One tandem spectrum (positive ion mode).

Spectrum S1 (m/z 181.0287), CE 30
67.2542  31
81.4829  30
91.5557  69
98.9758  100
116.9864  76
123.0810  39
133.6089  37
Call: Likely inorganic or metal-containing ion. (p = 0.80). Observed at 11 s.

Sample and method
Source: Homo sapiens
Acquired on: Thermo Q Exactive Orbitrap
Clinical group: healthy control
Extract: methanol
Material: whole blood
Method: reversed-phase C18, positive mode
Sample: sample source: Whole blood; chromatography: Reversed phase; Phenomenex Kinetex C18 (30 x 2.1mm,1.7um)
Project: Untargeted lipidomics characterization of blood samples from patients with maple syrup urine disease (MSUD) in comparison to healthy controls
